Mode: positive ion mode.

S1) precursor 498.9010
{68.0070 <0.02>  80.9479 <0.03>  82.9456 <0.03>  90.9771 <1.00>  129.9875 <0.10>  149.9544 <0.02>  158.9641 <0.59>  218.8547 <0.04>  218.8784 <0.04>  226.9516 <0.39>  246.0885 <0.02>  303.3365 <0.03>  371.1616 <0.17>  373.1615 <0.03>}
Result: Probably not a sample metabolite as such: salt cluster ion, C7H3O10F6Na6+. Confidence 0.96. Eluted at 13.5 min.

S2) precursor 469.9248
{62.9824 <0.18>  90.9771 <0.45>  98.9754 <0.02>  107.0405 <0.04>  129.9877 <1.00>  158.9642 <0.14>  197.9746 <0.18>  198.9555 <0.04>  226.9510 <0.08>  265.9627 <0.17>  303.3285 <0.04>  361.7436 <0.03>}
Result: Likely inorganic or metal-containing ion. Confidence 0.80. Eluted at 13.5 min.

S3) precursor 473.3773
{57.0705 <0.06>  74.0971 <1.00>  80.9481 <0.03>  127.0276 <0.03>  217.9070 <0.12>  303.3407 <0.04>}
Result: Fragments with one fitting formula: 74.0971 C4H12N+, 57.0705 C4H9+. Tentative formulas, best first: C26H53N2O3S+ (58% of fragment height). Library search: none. Eluted at 13.5 min.

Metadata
Source given for the study: environmental samples
Mass spectrometer: Q Exactive HF
Preparation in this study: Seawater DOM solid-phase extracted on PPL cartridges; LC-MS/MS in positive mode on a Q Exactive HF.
Setting: incubation experiment E3
Method: LC-MS/MS positive mode, Q Exactive HF
Material: seawater dissolved organic matter
Extract: PPL solid-phase extraction
Dataset: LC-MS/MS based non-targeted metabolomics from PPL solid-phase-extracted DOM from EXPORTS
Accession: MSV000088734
